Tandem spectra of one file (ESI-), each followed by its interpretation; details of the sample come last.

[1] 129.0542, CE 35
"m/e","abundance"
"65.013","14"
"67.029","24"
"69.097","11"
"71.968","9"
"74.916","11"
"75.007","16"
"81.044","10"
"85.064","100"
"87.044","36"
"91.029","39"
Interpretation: Precursor loses C2H2O to 87.044, CO2 to 85.064. It comes off at 2.0 min.

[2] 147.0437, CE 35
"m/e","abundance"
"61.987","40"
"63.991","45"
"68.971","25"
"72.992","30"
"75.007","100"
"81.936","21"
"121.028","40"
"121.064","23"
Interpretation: The ion is C9H7O2-. A better scan would help confirm this. Much of the strong signal is not assigned to this ion. The spectrum may be mixed. It comes off at 3.8 min.

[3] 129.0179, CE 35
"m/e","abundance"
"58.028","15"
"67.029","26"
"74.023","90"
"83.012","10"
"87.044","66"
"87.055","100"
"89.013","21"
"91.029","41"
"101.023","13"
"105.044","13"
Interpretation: Precursor loses CO to 101.023, CH2O2 to 83.012. It comes off at 5.8 min.

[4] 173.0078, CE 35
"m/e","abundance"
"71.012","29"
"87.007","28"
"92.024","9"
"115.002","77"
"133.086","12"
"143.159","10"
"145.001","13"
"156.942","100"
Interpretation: Ion C6H5O6-, likely [M-H]- of C6H6O6; structure open. Much of the strong signal is not assigned to this ion. The spectrum may be mixed. It comes off at 5.9 min.

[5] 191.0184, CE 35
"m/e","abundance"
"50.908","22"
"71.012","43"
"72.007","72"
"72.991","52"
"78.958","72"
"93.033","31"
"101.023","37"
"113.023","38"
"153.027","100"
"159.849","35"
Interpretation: The ion is C6H7O7-. A better scan would help confirm this. Much of the strong signal is not assigned to this ion. It comes off at 6.7 min.

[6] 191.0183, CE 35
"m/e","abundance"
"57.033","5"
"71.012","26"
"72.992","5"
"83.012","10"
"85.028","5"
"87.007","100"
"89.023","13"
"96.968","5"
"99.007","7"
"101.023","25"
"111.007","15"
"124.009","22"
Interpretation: The ion is C6H7O7-. Much of the strong signal is not assigned to this ion. It comes off at 7.1 min.

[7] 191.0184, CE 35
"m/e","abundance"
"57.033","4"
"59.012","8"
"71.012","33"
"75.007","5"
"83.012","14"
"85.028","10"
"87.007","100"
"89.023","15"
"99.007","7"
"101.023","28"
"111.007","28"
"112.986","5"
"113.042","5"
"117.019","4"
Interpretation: The ion is C6H7O7-. Much of the strong signal is not assigned to this ion. It comes off at 7.6 min.

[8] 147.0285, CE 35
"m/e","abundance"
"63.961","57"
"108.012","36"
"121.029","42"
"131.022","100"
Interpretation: Best ion formula, uncertain: C5H7O5-. Another ion of the same compound would help confirm this. Much of the strong signal is not assigned to this ion. It comes off at 8.0 min.

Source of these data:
Source: Mus musculus
Acquired on: Thermo Q Exactive Orbitrap
Preparation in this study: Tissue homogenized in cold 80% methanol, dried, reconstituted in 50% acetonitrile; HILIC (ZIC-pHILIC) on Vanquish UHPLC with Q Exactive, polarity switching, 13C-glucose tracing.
Sample: method: HILIC, polarity switching, 13C-glucose tracing; material: placenta; genotype: Akita (diabetic dam); chromatography: HILIC; SeQuant ZIC-HILIC (150 x 2.1mm,5um)
Title: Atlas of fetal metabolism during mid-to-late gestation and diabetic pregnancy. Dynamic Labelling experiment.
